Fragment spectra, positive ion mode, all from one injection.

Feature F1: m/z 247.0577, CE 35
98.985:100[H4O4P+ (C6H12O4 lost)] 173.022:25[C3H10O6P+ (C3H6O2 lost)] 112.896:19 136.062:18 114.893:11 57.034:4[C3H5O+ (C3H11O7P lost)] 69.908:4 238.160:3 216.889:3
ID: Best ion formula, uncertain: C6H16O8P+. This scan alone may not settle the call. RT = 341 s.
Candidates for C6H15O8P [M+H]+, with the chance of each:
  glycero-3-phospho-(1'-glycerol), O=P(O)(OCC(O)CO)OCC(O)CO: 0.29
  bis(1,3-dihydroxypropan-2-yl) hydrogen phosphate, O=P(O)(OC(CO)CO)OC(CO)CO: 0.05
  something else: 0.66

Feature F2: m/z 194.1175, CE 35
135.045:100[C8H7O2+ (C3H9N lost)] 194.118:76[precursor] 107.050:60[C7H7O+ (C4H9NO lost)] 58.065:28[C3H8N+ (C8H8O2 lost)] 59.049:14[C3H7O+ (C8H9NO lost)] 65.035:6 115.908:5
ID: Ion C11H16NO2+, likely [M]+ of C11H16NO2; structure open. RT = 341 s.
Candidates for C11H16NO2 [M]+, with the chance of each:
  (4-carboxyphenyl)methyl-trimethylazanium, C[N+](C)(C)Cc1ccc(C(=O)O)cc1: 0.56
  (3-carboxyphenyl)methyl-trimethylazanium, C[N+](C)(C)Cc1cccc(C(=O)O)c1: 0.06
  something else: 0.38

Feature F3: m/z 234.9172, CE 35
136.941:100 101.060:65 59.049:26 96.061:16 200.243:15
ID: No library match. No formula scored well. Losses from the precursor: H3PO4 to 136.941. RT = 342 s

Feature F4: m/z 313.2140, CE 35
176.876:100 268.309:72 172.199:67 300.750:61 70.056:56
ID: Ion formula C16H34KO3+; adduct and structure open. Another ion of the same compound would help confirm this. Much of the strong signal is not assigned to this ion. RT = 342 s

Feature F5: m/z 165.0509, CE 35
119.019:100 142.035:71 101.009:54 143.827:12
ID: Reads as magnesium adduct ion (MgC6H9N2O2+). RT = 342 s

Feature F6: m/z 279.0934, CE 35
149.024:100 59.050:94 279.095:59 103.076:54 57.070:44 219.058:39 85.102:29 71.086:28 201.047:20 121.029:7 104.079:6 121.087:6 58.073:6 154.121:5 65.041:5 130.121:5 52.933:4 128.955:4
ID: Best ion formula, uncertain: C18H16OP+. The spectrum may be mixed. RT = 342 s

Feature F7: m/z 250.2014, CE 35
57.034:100[C3H5O+ (C9H23NO3 lost)] 59.050:40[C3H7O+ (C9H21NO3 lost)] 157.123:14[C9H17O2+ (C3H11NO2 lost)] 99.081:13[C6H11O+ (C6H17NO3 lost)] 149.982:9 193.007:8 149.998:8 159.148:7 149.974:7 69.074:6 68.938:6
ID: Best ion formula, uncertain: C12H28NO4+. RT = 342 s.
Candidates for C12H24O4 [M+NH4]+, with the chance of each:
  C=CCOCC(C)OCC(C)OCC(C)O: 0.31
  2-[2-(2-prop-2-enoxypropoxy)propoxy]propan-1-ol, C=CCOC(C)COC(C)COC(C)CO: 0.05
  something else: 0.64

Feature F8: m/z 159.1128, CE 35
72.081:100[C4H10N+ (C3H5NO2 lost)] 142.087:76[C7H12NO2+ (NH3 lost)] 72.045:32[C3H6NO+ (C4H9NO lost)] 70.065:25[C4H8N+ (C3H7NO2 lost)]
ID: Ion C7H15N2O2+, likely [M+H]+ of C7H14N2O2; structure open. RT = 343 s.
Candidates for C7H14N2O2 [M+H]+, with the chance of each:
  2-acetamidopentanamide, CCCC(NC(C)=O)C(N)=O: 0.07
  2-[acetyl(propan-2-yl)amino]acetamide, CC(=O)N(CC(N)=O)C(C)C: 0.04
  something else: 0.89

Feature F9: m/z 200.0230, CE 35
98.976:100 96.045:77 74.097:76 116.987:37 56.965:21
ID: Likely inorganic or metal-containing ion. This scan alone may not settle the call. RT = 343 s

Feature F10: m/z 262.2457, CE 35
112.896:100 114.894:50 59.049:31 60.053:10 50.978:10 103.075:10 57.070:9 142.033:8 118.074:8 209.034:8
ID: Best ion formula, uncertain: C15H33O3+. The selected precursor is its M+1 isotope peak. RT = 343 s

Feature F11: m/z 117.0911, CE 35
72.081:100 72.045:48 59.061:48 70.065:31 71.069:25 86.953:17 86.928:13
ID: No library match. No formula scored well. RT = 343 s

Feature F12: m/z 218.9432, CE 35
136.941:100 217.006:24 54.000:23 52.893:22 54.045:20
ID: Likely inorganic or metal-containing ion. This scan alone may not settle the call. RT = 344 s

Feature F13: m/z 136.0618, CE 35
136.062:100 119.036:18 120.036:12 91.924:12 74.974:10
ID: Ion formula C5H6N5+; adduct and structure open. RT = 344 s

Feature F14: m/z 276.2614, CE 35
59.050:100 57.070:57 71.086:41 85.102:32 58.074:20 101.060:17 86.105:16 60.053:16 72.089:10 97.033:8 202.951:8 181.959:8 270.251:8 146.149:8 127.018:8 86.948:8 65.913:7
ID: Ion C16H35O3+, likely [M+H]+ of C16H34O3; structure open. The selected precursor is its M+1 isotope peak. RT = 345 s

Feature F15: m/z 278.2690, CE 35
59.050:100[C3H7O+] 103.076:68[C5H11O2+ (C10H25NO lost)] 57.070:32[C4H9+] 71.086:31[C5H11+] 85.102:20[C6H13+ (C9H23NO3 lost)] 121.086:11[C5H13O3+ (C10H23N lost)] 219.058:5
ID: [M+NH4]+ of C15H32O3; a weak lead is 1-[2-(2-methoxyethoxy)ethoxy]decane, CCCCCCCCCCOCCOCCOC or something close to it. Class: Organooxygen compounds. RT = 345 s.
Candidates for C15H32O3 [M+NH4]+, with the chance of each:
  1-[2-(2-methoxyethoxy)ethoxy]decane, CCCCCCCCCCOCCOCCOC: 0.52
  2-(1-decoxypropan-2-yloxy)ethanol, CCCCCCCCCCOCC(C)OCCO: 0.04
  something else: 0.44

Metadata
Source: Vibrio cholerae
Acquired on: Thermo Fusion Orbitrap
Sample: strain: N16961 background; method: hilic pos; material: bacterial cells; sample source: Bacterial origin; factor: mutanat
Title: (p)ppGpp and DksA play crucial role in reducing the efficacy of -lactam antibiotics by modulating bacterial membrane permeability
